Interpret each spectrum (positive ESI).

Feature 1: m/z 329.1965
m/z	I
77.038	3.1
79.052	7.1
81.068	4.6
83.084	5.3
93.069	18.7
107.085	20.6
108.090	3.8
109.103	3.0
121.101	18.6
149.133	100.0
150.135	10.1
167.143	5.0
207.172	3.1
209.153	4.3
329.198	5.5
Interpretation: Ion C17H29O6+, likely [M+H]+ of C17H28O6; structure open. Class: Carboxylic acids and derivatives. Observed at 5.3 min.
Assigned peaks: 93.069: C7H9+ | 107.085: C8H11+ | 121.101: C9H13+ | 149.133: C11H17+ (loss of C6H12O6) | 167.143: C11H19O+ (loss of C6H10O5) | 209.153: C13H21O2+ (loss of C4H8O4) | 329.198: precursor

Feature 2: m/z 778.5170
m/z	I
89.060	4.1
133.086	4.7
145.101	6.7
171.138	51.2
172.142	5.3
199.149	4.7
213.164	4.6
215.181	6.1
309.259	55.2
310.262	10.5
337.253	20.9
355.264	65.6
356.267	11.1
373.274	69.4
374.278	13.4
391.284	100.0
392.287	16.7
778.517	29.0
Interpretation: Tentatively CCCCCCCC(=O)OCCOCCOCCOCCOCCOCCOCCOCCOCCOCCOCCOCCOCCOCCO (C36H72O16, [M+NH4]+). Observed at 5.1 min.
Assigned peaks: 89.060: C4H9O2+ | 145.101: C11H13+ | 171.138: C10H19O2+ | 213.164: C16H21+ | 309.259: C23H33+ | 337.253: C24H33O+ | 355.264: C24H35O2+ | 373.274: C24H37O3+ | 391.284: C24H39O4+ | 778.517: precursor
Ranked candidates for C36H72O16 [M+NH4]+: CCCCCCCC(=O)OCCOCCOCCOCCOCCOCCOCCOCCOCCOCCOCCOCCOCCOCCO, p=66% | CCCCC(CC)C(=O)OCCOCCOCCOCCOCCOCCOCCOCCOCCOCCOCCOCCOCCOCCO, p=4% | something else, p=30%

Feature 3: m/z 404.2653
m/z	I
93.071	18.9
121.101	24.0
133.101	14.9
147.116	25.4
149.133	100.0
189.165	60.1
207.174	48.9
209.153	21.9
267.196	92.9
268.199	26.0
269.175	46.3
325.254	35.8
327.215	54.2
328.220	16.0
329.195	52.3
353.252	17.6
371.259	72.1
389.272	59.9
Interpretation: Ion C20H38NO7+, likely [M+NH4]+ of C20H34O7; structure open. Observed at 5.3 min.
Assigned peaks: 93.071: C7H9+ | 121.101: C9H13+ | 147.116: C11H15+ | 207.174: C14H23O+ (loss of C6H15NO6) | 209.153: C13H21O2+ (loss of C7H17NO5) | 267.196: C16H27O3+ (loss of C4H11NO4) | 269.175: C15H25O4+ (loss of C5H13NO3) | 327.215: C18H31O5+ (loss of C2H7NO2) | 329.195: C17H29O6+ (loss of C3H9NO)

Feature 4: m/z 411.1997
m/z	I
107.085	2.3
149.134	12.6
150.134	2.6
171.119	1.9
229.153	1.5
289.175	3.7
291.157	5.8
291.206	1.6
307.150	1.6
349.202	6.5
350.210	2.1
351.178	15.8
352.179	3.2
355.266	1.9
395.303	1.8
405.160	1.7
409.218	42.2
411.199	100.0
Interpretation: The ion is C19H32NaO8+. A better scan would help confirm this. Observed at 5.3 min.

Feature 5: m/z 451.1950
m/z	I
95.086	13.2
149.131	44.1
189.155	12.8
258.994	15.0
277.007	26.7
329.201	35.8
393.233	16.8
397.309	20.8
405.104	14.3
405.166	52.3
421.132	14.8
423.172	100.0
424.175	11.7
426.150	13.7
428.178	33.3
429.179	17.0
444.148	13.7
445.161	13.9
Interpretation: No confident formula. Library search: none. Observed at 5.3 min.

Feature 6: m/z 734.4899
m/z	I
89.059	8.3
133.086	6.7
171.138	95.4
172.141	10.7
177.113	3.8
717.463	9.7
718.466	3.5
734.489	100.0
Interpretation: [M+NH4]+ of C34H68O15, probably CCCCCCCC(=O)OCCOCCOCCOCCOCCOCCOCCOCCOCCOCCOCCOCCOCCO. Class: Fatty Acyls. Observed at 5.1 min.
Assigned peaks: 89.059: C4H9O2+ (*CCOCCO) | 171.138: C10H19O2+ (*CCOC(=O)CCCCCCC) | 717.463: C34H69O15+ (loss of NH3) | 734.489: precursor
Ranked candidates for C34H68O15 [M+NH4]+: CCCCCCCC(=O)OCCOCCOCCOCCOCCOCCOCCOCCOCCOCCOCCOCCOCCO, p=74% | CCCCC(CC)C(=O)OCCOCCOCCOCCOCCOCCOCCOCCOCCOCCOCCOCCOCCO, p=4% | something else, p=22%

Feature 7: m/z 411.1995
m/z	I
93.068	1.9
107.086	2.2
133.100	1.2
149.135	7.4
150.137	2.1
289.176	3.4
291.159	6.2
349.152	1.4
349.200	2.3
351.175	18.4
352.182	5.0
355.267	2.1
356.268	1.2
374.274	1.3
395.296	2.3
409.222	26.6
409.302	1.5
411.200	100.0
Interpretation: Tentative composition C19H32NaO8+. A better scan would help confirm this. Observed at 5.2 min.

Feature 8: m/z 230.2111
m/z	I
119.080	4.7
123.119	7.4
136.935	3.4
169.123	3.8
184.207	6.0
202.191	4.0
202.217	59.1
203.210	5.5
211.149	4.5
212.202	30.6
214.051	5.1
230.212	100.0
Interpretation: Ion C13H28NO2+, likely [M+H]+ of C13H27NO2; structure open. A better scan would help confirm this. Observed at 5.3 min.
Assigned peaks: 202.217: C12H28NO+ (loss of CO) | 230.212: precursor

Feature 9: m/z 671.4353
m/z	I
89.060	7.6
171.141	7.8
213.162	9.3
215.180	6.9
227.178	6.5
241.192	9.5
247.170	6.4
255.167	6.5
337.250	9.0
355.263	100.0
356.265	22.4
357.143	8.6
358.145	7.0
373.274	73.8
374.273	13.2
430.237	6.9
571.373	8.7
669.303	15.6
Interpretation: Fragments with one fitting formula: 89.060 C4H9O2+. No confident formula. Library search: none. Observed at 5.3 min.

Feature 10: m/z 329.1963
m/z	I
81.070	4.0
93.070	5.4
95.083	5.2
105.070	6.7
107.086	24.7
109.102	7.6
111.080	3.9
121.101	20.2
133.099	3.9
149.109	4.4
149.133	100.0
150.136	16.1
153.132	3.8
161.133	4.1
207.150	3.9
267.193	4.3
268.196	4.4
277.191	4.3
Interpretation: Ion C17H29O6+, likely [M+H]+ of C17H28O6; structure open. Class: Carboxylic acids and derivatives. Observed at 5.3 min.
Assigned peaks: 93.070: C7H9+ | 105.070: C8H9+ | 107.086: C8H11+ | 109.102: C8H13+ | 121.101: C9H13+ | 149.133: C11H17+ (loss of C6H12O6) | 161.133: C12H17+ (loss of C5H12O6)

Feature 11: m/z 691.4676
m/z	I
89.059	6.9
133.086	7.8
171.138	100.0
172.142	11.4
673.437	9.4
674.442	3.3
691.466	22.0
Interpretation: Tentatively CCCCCCCC(=O)OCCOCCOCCOCCOCCOCCOCCOCCOCCOCCOCCOCCO (C32H64O14, [M+NH4]+). The selected precursor is its M+1 isotope peak. Observed at 5.1 min.

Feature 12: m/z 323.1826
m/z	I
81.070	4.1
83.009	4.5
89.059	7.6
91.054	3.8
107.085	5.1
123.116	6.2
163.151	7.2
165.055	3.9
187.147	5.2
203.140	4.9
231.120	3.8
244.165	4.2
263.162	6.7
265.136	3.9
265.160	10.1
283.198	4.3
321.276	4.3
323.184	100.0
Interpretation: Tentative composition C16H28NaO5+. A better scan would help confirm this. Observed at 5.3 min.

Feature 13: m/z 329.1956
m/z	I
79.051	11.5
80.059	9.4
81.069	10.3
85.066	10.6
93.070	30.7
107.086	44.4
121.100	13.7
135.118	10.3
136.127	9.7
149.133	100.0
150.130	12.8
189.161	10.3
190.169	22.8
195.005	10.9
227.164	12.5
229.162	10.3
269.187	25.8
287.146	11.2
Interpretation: Ion C17H29O6+, likely [M+H]+ of C17H28O6; structure open. A better scan would help confirm this. Observed at 5.3 min.
Assigned peaks: 81.069: C6H9+ | 85.066: C5H9O+ | 93.070: C7H9+ | 107.086: C8H11+ | 149.133: C11H17+ (loss of C6H12O6) | 227.164: C13H23O3+ (loss of C4H6O3)

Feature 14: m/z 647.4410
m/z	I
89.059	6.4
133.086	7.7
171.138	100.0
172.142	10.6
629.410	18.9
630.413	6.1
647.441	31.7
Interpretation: Fragments with one fitting formula: 171.138 C10H19O2+, 89.059 C4H9O2+. No confident formula. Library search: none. Observed at 5.1 min.

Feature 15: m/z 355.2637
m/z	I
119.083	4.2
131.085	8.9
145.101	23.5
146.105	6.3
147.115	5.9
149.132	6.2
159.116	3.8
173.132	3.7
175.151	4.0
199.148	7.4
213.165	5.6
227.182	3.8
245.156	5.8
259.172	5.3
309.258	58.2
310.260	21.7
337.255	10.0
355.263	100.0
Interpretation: The ion is C24H35O2+. A better scan would help confirm this. Observed at 5.2 min.
Assigned peaks: 131.085: C10H11+ | 145.101: C11H13+ | 149.132: C11H17+ | 159.116: C12H15+ (loss of C12H20O2) | 173.132: C13H17+ (loss of C11H18O2) | 199.148: C15H19+ (loss of C9H16O2) | 309.258: C23H33+ (loss of CH2O2) | 355.263: precursor

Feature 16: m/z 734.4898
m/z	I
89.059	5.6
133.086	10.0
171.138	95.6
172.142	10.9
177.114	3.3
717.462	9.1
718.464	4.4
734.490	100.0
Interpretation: [M+NH4]+ of C34H68O15, probably CCCCCCCC(=O)OCCOCCOCCOCCOCCOCCOCCOCCOCCOCCOCCOCCOCCO. Class: Fatty Acyls. Observed at 5.1 min.
Assigned peaks: 89.059: C4H9O2+ (*CCOCCO) | 171.138: C10H19O2+ (*CCOC(=O)CCCCCCC) | 717.462: C34H69O15+ (loss of NH3) | 734.490: precursor
Ranked candidates for C34H68O15 [M+NH4]+: CCCCCCCC(=O)OCCOCCOCCOCCOCCOCCOCCOCCOCCOCCOCCOCCOCCO, p=74% | CCCCC(CC)C(=O)OCCOCCOCCOCCOCCOCCOCCOCCOCCOCCOCCOCCOCCO, p=4% | something else, p=22%

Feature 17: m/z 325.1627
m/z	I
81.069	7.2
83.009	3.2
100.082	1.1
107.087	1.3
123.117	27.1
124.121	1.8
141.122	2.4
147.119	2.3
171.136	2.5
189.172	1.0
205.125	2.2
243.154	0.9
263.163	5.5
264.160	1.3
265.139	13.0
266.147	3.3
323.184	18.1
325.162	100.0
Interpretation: Tentative composition C15H26NaO6+. A better scan would help confirm this. Observed at 5.1 min.
Assigned peaks: 81.069: C6H9+ | 83.009: C2H4NaO2+ | 123.117: C9H15+ | 265.139: C13H22NaO4+ (loss of C2H4O2) | 325.162: precursor

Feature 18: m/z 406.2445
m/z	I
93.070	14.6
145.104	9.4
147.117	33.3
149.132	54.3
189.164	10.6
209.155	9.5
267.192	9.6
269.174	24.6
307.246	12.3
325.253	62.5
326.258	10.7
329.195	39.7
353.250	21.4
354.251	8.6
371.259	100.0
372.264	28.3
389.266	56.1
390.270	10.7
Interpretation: Ion C19H36NO8+, likely [M+NH4]+ of C19H32O8; structure open. Some main peaks are unassigned, so the spectrum may be mixed. Observed at 5.2 min.

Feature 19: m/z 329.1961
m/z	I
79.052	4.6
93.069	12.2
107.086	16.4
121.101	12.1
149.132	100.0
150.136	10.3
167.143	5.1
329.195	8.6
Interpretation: Ion C17H29O6+, likely [M+H]+ of C17H28O6; structure open. Class: Carboxylic acids and derivatives. Observed at 5.3 min.
Assigned peaks: 93.069: C7H9+ | 107.086: C8H11+ | 121.101: C9H13+ | 149.132: C11H17+ (loss of C6H12O6) | 167.143: C11H19O+ (loss of C6H10O5) | 329.195: precursor

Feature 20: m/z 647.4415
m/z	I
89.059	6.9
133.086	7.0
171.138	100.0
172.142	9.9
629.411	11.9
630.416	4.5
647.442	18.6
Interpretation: Fragments with one fitting formula: 171.138 C10H19O2+, 89.059 C4H9O2+. No confident formula. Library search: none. Observed at 5.1 min.

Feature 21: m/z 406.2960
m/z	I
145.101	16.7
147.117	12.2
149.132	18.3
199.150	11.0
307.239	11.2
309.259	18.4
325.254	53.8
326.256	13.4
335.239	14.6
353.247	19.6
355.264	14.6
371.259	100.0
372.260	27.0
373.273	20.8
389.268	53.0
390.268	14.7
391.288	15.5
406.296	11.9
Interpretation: The ion is C24H40NO4+. A better scan would help confirm this. Observed at 5.2 min.
Assigned peaks: 145.101: C11H13+ | 147.117: C11H15+ | 149.132: C11H17+ | 353.247: C24H33O2+ (loss of 2 H2O + NH3) | 371.259: C24H35O3+ (loss of H2O + NH3) | 389.268: C24H37O4+ (loss of NH3) | 406.296: precursor
Ranked candidates for C24H36O4 [M+NH4]+: 3,12-Diketocholanic acid, CC(CCC(=O)O)C1CCC2C3CCC4CC(=O)CCC4(C)C3CC(=O)C12C, p=22% | 3,7-Diketocholanic acid, CC(CCC(=O)O)C1CCC2C3C(=O)CC4CC(=O)CCC4(C)C3CCC12C, p=8% | 3,6-Diketocholanic acid, CC(CCC(=O)O)C1CCC2C3CC(=O)C4CC(=O)CCC4(C)C3CCC12C, p=4% | something else, p=66%

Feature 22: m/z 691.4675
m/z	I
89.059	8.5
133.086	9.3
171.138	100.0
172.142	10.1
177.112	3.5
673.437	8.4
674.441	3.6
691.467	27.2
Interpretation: Tentatively CCCCCCCC(=O)OCCOCCOCCOCCOCCOCCOCCOCCOCCOCCOCCOCCO (C32H64O14, [M+NH4]+). The selected precursor is its M+1 isotope peak. Observed at 5.1 min.

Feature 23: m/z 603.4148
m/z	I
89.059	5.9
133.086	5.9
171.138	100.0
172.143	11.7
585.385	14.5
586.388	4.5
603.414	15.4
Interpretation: Fragments with one fitting formula: 171.138 C10H19O2+, 89.059 C4H9O2+. No confident formula. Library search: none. Observed at 5.1 min.

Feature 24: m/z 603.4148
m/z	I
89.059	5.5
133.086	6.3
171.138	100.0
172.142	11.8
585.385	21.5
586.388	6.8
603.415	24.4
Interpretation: Fragments with one fitting formula: 171.138 C10H19O2+, 89.059 C4H9O2+. No confident formula. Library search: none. Observed at 5.1 min.

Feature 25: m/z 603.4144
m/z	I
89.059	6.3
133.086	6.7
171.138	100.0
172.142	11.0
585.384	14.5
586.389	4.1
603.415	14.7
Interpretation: Fragments with one fitting formula: 171.138 C10H19O2+, 89.059 C4H9O2+. Ranked ion formulas (unconfirmed): C38H55N2O4+ (score 0.68, explains 88%). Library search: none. Observed at 5.1 min.

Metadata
Organism: Homo sapiens
Acquired on: maXis
Preparation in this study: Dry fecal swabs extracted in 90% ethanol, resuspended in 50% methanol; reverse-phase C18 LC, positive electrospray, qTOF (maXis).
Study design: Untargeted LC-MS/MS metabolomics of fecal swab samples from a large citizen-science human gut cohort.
Material: feces
Extract: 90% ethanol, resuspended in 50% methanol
Data set: AmericanGut3K dataset
Accession: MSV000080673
